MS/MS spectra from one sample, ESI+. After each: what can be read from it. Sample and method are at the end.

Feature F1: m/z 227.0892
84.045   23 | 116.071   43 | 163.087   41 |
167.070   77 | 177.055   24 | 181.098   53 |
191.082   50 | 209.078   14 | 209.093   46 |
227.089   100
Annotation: Best ion formula, uncertain: C9H16NaO5+. This spectrum alone may not be enough to confirm it. Some main peaks are unassigned, so the spectrum may be mixed. It comes off at 78 s.

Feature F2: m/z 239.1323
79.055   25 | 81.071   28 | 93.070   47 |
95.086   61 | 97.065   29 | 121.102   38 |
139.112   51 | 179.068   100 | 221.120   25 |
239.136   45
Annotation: Fragments with one fitting formula: 121.102 C9H13+, 95.086 C7H11+, 93.070 C7H9+, 81.071 C6H9+, 79.055 C6H7+. Formula: undetermined. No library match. It comes off at 78 s.

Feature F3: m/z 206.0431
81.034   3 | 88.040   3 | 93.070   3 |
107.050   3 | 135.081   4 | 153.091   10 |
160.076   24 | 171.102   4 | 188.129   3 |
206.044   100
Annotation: Best ion formula, uncertain: C8H9NNaO4+. This ion alone may not settle the call. It comes off at 79 s.

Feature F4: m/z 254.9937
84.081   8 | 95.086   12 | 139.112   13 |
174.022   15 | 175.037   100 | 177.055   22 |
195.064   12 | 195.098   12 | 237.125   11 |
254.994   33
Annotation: Mass differences fit SO3 to 175.037. Formula: undetermined. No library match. It comes off at 82 s.

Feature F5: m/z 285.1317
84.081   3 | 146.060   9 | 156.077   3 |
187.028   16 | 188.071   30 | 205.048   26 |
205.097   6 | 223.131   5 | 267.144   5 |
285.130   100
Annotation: Fragments with one fitting formula: 156.077 C6H10N3O2+, 84.081 C5H10N+. Formula: undetermined. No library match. It comes off at 83 s.

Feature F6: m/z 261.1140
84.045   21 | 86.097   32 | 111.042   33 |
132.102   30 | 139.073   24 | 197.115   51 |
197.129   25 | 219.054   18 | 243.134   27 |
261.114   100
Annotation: Formula: undetermined. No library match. It comes off at 83 s.

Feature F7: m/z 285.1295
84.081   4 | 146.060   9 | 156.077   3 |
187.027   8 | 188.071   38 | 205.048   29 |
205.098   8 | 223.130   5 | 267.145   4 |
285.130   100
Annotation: Fragments with one fitting formula: 156.077 C6H10N3O2+, 84.081 C5H10N+. Formula: undetermined. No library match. It comes off at 84 s.

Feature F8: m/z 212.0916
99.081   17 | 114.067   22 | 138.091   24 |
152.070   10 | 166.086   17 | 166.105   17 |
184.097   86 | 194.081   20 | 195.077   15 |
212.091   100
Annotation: Ion C10H14NO4+, likely [M+H]+ of C10H13NO4; structure open. It comes off at 84 s.
Peaks: m/z 212.091 C10H14NO4+ precursor; m/z 184.097 C9H14NO3+ loss of CO; m/z 166.086 C9H12NO2+ loss of CH2O2; m/z 152.070 C8H10NO2+ loss of C2H4O2; m/z 138.091 C8H12NO+ loss of C2H2O3; m/z 99.081 C6H11O+ loss of C4H3NO3

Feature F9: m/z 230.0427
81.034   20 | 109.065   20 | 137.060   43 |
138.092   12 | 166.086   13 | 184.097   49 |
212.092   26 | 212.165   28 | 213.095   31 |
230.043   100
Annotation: Fragments with one fitting formula: 81.034 C5H5O+. Formula: undetermined. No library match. It comes off at 84 s.

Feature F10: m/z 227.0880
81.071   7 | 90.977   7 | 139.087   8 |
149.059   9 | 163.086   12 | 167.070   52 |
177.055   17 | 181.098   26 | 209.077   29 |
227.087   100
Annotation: Mass differences fit H2O to 209.077. Fragments with one fitting formula: 81.071 C6H9+. Formula: undetermined. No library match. It comes off at 84 s.

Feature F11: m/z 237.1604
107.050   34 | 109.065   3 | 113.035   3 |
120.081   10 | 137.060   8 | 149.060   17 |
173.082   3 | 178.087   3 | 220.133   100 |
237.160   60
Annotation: [M+H]+ of C13H20N2O2; best candidate, uncertain: N-(4-aminobutyl)-3-(2-hydroxyphenyl)propanamide, NCCCCNC(=O)CCc1ccccc1O. It comes off at 85 s.
Candidates for C13H20N2O2 [M+H]+, with the chance of each: N-(4-aminobutyl)-3-(2-hydroxyphenyl)propanamide, NCCCCNC(=O)CCc1ccccc1O: 59%; N-(4-aminobutyl)-3-(4-hydroxyphenyl)propanimidic acid, NCCCCNC(=O)CCc1ccc(O)cc1: 4%; other: 37%
Peaks: m/z 237.160 C13H21N2O2+ precursor; m/z 220.133 C13H18NO2+ loss of NH3; m/z 149.060 C9H9O2+ loss of C4H12N2; m/z 137.060 C8H9O2+ loss of C5H12N2; m/z 120.081 C8H10N+ loss of C5H11NO2; m/z 107.050 C7H7O+ loss of C6H14N2O

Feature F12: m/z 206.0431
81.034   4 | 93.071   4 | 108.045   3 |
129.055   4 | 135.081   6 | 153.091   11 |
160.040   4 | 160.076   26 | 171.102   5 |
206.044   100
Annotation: Best ion formula, uncertain: C8H9NNaO4+. This ion alone may not settle the call. It comes off at 85 s.

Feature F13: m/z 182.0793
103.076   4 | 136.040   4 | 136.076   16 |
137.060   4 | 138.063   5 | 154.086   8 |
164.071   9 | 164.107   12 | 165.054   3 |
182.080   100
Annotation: Best ion formula, uncertain: C7H13NNaO3+. This spectrum alone may not be enough to confirm it. It comes off at 85 s.

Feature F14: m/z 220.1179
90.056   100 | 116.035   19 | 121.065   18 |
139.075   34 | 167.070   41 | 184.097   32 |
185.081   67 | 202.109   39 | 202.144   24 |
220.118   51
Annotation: [M+H]+ of C9H17NO5; best candidate, uncertain: pantothenic acid, CC(C)(CO)C(O)C(=O)NCCC(=O)O. It comes off at 86 s.
Candidates for C9H17NO5 [M+H]+, with the chance of each: pantothenic acid, CC(C)(CO)C(O)C(=O)NCCC(=O)O: 57%; CC(C)(CO)C(O)C(=O)OCCC(N)=O: 13%; 4-(3-aminopropanoyloxy)-2-hydroxy-3,3-dimethylbutanoic acid, CC(C)(COC(=O)CCN)C(O)C(=O)O: 5%; 3-[(2,4-dihydroxy-4-methylpentanoyl)amino]propanoic acid, CC(C)(O)CC(O)C(=O)NCCC(=O)O: 4%; other: 21%
Peaks: m/z 220.118 C9H18NO5+ precursor; m/z 185.081 C9H13O4+ loss of H2O + NH3; m/z 184.097 C9H14NO3+ loss of 2 H2O; m/z 167.070 C9H11O3+ loss of 2 H2O + NH3; m/z 139.075 C8H11O2+ loss of CH7NO3; m/z 121.065 C8H9O+ loss of CH9NO4; m/z 116.035 C4H6NO3+ loss of C5H12O2; m/z 90.056 C3H8NO2+ loss of C6H10O3

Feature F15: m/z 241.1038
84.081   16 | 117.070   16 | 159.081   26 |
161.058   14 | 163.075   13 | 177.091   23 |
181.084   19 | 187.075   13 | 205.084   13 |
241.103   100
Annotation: Mass differences fit 2 H2O to 205.084, C2H4O2 to 181.084. Fragments with one fitting formula: 117.070 C9H9+. Formula: undetermined. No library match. It comes off at 86 s.

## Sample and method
Sample origin: Mus musculus
Mass spectrometer: Q Exactive
Study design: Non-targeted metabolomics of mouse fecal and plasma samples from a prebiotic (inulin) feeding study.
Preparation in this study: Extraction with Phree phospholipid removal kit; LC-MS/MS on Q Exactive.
Sample: extract: Phree phospholipid removal kit; treatment: inulin prebiotic
Dataset: Plasma and Fecal Samples
Keywords: metabolomics, plasma
